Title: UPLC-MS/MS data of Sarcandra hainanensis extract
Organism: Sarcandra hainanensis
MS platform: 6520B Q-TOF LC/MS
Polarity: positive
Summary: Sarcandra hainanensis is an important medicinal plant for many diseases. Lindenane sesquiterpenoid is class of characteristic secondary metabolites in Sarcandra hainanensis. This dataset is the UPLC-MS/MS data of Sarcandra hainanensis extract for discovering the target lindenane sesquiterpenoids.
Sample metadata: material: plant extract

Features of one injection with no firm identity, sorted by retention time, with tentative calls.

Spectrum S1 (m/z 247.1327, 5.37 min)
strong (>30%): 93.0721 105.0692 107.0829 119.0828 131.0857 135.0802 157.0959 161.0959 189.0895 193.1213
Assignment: Ion C15H19O3+, likely [M+H]+ of C15H18O3; structure open. Estimated probability 0.76.
Assigned peaks: 105.0692 C8H9+; 135.0802 C9H11O+; 161.0959 C11H13O+ (loss of C4H6O2); 189.0895 C12H13O2+ (loss of C3H6O); 193.1213 C12H17O2+ (loss of C3H2O)
Possible structures for C15H18O3 [M+H]+ (probability): Leucodin, CC1=CC(=O)C2=C(C)CCC3C(C)C(=O)OC3C12: 0.06; Ambrosin, C=C1C(=O)OC2C1CCC(C)C1C=CC(=O)C12C: 0.04; not listed: 0.90

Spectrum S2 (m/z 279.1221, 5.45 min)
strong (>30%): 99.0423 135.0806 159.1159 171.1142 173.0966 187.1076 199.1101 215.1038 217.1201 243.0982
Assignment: Ion C15H19O5+, likely [M+H]+ of C15H18O5; structure open. Estimated probability 0.82.
Assigned peaks: 99.0423 C5H7O2+; 135.0806 C9H11O+; 159.1159 C12H15+; 173.0966 C12H13O+; 199.1101 C14H15O+ (loss of CH4O4); 215.1038 C14H15O2+ (loss of CH2O2 + H2O); 217.1201 C14H17O2+ (loss of CH2O3); 243.0982 C15H15O3+ (loss of 2 H2O)

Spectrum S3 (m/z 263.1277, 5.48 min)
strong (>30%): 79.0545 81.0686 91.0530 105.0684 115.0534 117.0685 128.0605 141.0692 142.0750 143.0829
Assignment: Ion C15H19O4+, likely [M+H]+ of C15H18O4; structure open. Likely class: Prenol lipids. Estimated probability 0.95.
Assigned peaks: 79.0545 C6H7+; 81.0686 C6H9+; 91.0530 C7H7+; 105.0684 C8H9+; 115.0534 C9H7+; 117.0685 C9H9+; 141.0692 C11H9+

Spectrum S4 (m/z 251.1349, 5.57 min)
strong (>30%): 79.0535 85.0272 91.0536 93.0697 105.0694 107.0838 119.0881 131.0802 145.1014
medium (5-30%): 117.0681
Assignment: Fragments with one fitting formula: 93.0697 C7H9+. Tentative formulas, best first: C14H17F2N2+, score 0.25.

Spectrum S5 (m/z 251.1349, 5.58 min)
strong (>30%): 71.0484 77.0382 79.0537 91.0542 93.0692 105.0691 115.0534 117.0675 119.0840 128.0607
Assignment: Tentative formulas, best first: C14H17F2N2+, score 0.26.

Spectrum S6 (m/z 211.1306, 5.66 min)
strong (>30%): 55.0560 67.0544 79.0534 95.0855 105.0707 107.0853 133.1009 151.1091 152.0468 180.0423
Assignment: Composition C12H19O3+; not identified further.

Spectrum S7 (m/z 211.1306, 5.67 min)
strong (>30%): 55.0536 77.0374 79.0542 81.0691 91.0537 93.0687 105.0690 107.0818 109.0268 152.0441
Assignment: Fragments with one fitting formula: 91.0537 C7H7+, 55.0536 C4H7+.

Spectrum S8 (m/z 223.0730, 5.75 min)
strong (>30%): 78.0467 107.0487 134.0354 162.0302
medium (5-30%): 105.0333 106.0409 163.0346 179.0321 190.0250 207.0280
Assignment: Probably not a sample metabolite as such: calcium adduct ion, CaC6H17NO5+. Estimated probability 0.53.

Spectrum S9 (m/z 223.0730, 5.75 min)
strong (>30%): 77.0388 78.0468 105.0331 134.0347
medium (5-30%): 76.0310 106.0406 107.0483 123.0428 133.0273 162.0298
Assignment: Probably not a sample metabolite as such: calcium adduct ion, CaC6H17NO5+. Estimated probability 0.53.

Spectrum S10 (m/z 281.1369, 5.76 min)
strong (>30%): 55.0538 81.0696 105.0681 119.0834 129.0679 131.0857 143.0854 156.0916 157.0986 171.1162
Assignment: Ion C15H21O5+, likely [M+H]+ of C15H20O5; structure open. Likely class: Prenol lipids. A better scan would help confirm this. Estimated probability 0.91.
Assigned peaks: 55.0538 C4H7+; 81.0696 C6H9+; 105.0681 C8H9+; 119.0834 C9H11+; 143.0854 C11H11+; 171.1162 C13H15+
Possible structures for C15H20O5 [M+H]+ (probability): Artemisitene, C=C1C(=O)OC2OC3(C)CCC4C(C)CCC1C24OO3: 0.32; not listed: 0.68

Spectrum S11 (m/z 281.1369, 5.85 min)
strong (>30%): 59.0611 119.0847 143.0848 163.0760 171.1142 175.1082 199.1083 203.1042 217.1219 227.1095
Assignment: Ion C15H21O5+, likely [M+H]+ of C15H20O5; structure open. Estimated probability 0.81.
Assigned peaks: 119.0847 C9H11+; 143.0848 C11H11+; 163.0760 C10H11O2+; 203.1042 C13H15O2+ (loss of C2H6O3); 217.1219 C14H17O2+ (loss of CH2O2 + H2O)

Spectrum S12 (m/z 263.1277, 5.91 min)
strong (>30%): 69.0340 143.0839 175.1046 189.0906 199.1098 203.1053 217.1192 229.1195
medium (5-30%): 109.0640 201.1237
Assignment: Ion C15H19O4+, likely [M+H]+ of C15H18O4; structure open. Estimated probability 0.73.
Assigned peaks: 69.0340 C4H5O+; 109.0640 C7H9O+; 143.0839 C11H11+; 189.0906 C12H13O2+ (loss of C3H6O2); 199.1098 C14H15O+ (loss of CH2O2 + H2O); 203.1053 C13H15O2+ (loss of C2H4O2); 217.1192 C14H17O2+ (loss of CH2O2)

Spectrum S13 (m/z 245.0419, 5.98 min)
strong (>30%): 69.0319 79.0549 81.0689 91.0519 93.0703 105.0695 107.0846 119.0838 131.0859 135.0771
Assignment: Fragments with one fitting formula: 105.0695 C8H9+, 93.0703 C7H9+, 79.0549 C6H7+.

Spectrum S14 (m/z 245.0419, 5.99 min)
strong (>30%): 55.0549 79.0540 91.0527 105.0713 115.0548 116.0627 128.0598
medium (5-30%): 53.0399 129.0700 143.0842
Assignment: Fragments with one fitting formula: 79.0540 C6H7+, 55.0549 C4H7+. Tentative formulas, best first: C14H13S2+, score 0.10.

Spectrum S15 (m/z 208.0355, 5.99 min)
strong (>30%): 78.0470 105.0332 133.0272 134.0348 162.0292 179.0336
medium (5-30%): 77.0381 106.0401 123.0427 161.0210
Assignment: Neutral losses: CH2O2 to 162.0292, C2H2O3 to 134.0348. Tentative formulas, best first: C6H11NO5P+, score 0.65; C8H6N3O4+, score 0.21. If right, neutral C6H10NO5P, [M+H]+. Assuming C6H11NO5P+: peaks explained: 162.0292 C5H9NO3P+, 77.0381 C6H5+.

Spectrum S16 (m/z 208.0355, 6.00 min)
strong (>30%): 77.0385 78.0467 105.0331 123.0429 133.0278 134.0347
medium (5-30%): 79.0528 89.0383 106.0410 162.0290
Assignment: Neutral losses: CH2O2 to 162.0290, C2H2O3 to 134.0347. Fragments with one fitting formula: 89.0383 C7H5+, 77.0385 C6H5+. Tentative formulas, best first: C8H6N3O4+, score 0.35.

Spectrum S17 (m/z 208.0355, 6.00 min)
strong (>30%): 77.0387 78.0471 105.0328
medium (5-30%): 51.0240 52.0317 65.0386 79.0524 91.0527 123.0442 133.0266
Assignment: Fragments with one fitting formula: 77.0387 C6H5+, 65.0386 C5H5+, 51.0240 C4H3+. Tentative formulas, best first: C6H11NO5P+, score 0.24; C8H6N3O4+, score 0.08.

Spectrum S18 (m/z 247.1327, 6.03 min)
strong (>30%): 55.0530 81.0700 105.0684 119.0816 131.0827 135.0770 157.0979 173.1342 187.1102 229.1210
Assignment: Composition C15H19O3+; not identified further. Much of the strong signal is not assigned to this ion.

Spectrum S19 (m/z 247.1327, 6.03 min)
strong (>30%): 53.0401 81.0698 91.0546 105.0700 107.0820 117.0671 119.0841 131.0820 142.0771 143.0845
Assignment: Ion C15H19O3+, likely [M+H]+ of C15H18O3; structure open. Estimated probability 0.82.
Assigned peaks: 81.0698 C6H9+; 91.0546 C7H7+; 105.0700 C8H9+; 119.0841 C9H11+; 143.0845 C11H11+

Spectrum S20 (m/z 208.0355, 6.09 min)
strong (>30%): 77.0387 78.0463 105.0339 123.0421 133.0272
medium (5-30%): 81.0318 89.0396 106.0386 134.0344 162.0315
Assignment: Fragments with one fitting formula: 77.0387 C6H5+. Tentative formulas, best first: C6H8F2N3OS+, score 0.63; C6H11NO5P+, score 0.17; C8H6N3O4+, score 0.13.

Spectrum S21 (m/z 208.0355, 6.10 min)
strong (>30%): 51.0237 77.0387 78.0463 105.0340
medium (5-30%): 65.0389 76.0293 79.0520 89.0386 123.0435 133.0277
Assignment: Fragments with one fitting formula: 77.0387 C6H5+, 65.0389 C5H5+, 51.0237 C4H3+. Tentative formulas, best first: C6H8F2N3OS+, score 0.60; C6H11NO5P+, score 0.29.

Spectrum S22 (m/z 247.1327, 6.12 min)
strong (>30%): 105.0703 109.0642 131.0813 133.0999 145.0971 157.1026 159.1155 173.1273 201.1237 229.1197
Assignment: Composition C15H19O3+; not identified further. Much of the strong signal is not assigned to this ion.

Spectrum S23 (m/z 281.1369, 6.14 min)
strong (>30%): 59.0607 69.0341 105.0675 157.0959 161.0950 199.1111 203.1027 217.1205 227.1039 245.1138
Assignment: Ion C15H21O5+, likely [M+H]+ of C15H20O5; structure open.

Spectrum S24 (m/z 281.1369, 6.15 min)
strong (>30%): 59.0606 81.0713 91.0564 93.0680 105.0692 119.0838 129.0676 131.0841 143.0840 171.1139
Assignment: Ion C15H21O5+, likely [M+H]+ of C15H20O5; structure open. Estimated probability 0.81.
Assigned peaks: 93.0680 C7H9+; 105.0692 C8H9+; 119.0838 C9H11+; 143.0840 C11H11+

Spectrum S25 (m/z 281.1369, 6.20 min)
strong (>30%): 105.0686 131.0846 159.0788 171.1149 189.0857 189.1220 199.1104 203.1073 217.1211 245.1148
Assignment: [M+H]+ of C15H20O5; a weak lead is Artemisitene, C=C1C(=O)OC2OC3(C)CCC4C(C)CCC1C24OO3 or something close to it. Likely class: Prenol lipids. Estimated probability 0.56.
Assigned peaks: 105.0686 C8H9+; 159.0788 C11H11O+; 171.1149 C13H15+; 199.1104 C14H15O+ (loss of CH6O4); 203.1073 C13H15O2+ (loss of C2H6O3); 217.1211 C14H17O2+ (loss of CH2O2 + H2O); 245.1148 C15H17O3+ (loss of 2 H2O)
Possible structures for C15H20O5 [M+H]+ (probability): Artemisitene, C=C1C(=O)OC2OC3(C)CCC4C(C)CCC1C24OO3: 0.47; not listed: 0.53

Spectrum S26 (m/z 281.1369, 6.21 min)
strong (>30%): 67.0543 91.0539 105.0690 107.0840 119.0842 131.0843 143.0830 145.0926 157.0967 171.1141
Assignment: Ion C15H21O5+, likely [M+H]+ of C15H20O5; structure open. Estimated probability 0.80.
Assigned peaks: 67.0543 C5H7+; 91.0539 C7H7+; 105.0690 C8H9+; 107.0840 C8H11+; 119.0842 C9H11+

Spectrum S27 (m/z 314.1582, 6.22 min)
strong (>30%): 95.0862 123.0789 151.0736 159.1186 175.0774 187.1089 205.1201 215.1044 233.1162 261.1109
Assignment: Tentative composition C15H24NO6+. Estimated probability 0.75.
Assigned peaks: 95.0862 C7H11+; 123.0789 C8H11O+; 151.0736 C9H11O2+; 205.1201 C13H17O2+; 215.1044 C14H15O2+ (loss of CH9NO4); 233.1162 C14H17O3+ (loss of CH7NO3); 261.1109 C15H17O4+ (loss of 2 H2O + NH3)

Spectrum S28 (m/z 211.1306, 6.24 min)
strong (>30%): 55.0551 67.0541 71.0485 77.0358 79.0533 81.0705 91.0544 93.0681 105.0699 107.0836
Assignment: Tentatively Jasmonic acid, CCC=CCC1C(=O)CCC1CC(=O)O (C12H18O3, [M+H]+). Estimated probability 0.58.
Assigned peaks: 55.0551 C4H7+; 67.0541 C5H7+; 71.0485 C4H7O+; 79.0533 C6H7+; 81.0705 C6H9+; 91.0544 C7H7+; 93.0681 C7H9+; 105.0699 C8H9+; 107.0836 C8H11+
Possible structures for C12H18O3 [M+H]+ (probability): Jasmonic acid, CCC=CCC1C(=O)CCC1CC(=O)O: 0.58; CCCCC=CC1CC2OC(=O)CC2O1: 0.06; not listed: 0.36

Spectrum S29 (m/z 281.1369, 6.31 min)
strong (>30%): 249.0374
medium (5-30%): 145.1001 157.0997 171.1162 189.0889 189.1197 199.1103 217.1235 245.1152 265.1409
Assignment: Ion C15H21O5+, likely [M+H]+ of C15H20O5; structure open.

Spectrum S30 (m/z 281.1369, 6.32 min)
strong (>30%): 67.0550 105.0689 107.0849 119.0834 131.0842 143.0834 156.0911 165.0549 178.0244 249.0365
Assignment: Ion C15H21O5+, likely [M+H]+ of C15H20O5; structure open. Estimated probability 0.89.
Assigned peaks: 67.0550 C5H7+; 105.0689 C8H9+; 107.0849 C8H11+; 143.0834 C11H11+; 165.0549 C9H9O3+

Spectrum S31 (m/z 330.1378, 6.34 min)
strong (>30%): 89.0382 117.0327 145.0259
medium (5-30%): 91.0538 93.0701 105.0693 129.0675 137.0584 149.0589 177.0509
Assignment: Fragments with one fitting formula: 93.0701 C7H9+, 91.0538 C7H7+, 89.0382 C7H5+.

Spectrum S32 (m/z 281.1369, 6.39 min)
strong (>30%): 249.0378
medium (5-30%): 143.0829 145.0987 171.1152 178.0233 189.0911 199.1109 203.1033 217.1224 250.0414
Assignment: Composition C15H21O5+; not identified further. A better scan would help confirm this. Much of the strong signal is not assigned to this ion.

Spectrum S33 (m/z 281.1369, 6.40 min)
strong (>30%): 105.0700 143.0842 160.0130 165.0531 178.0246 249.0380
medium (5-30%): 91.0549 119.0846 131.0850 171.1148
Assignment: Ion C15H21O5+, likely [M+H]+ of C15H20O5; structure open. Estimated probability 0.89.
Assigned peaks: 91.0549 C7H7+; 105.0700 C8H9+; 119.0846 C9H11+; 143.0842 C11H11+; 165.0531 C9H9O3+; 171.1148 C13H15+

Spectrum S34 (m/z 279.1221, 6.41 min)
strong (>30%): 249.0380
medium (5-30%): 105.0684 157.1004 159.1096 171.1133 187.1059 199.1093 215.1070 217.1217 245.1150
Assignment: Ion C15H19O5+, likely [M+H]+ of C15H18O5; structure open. Much of the strong signal is not assigned to this ion.
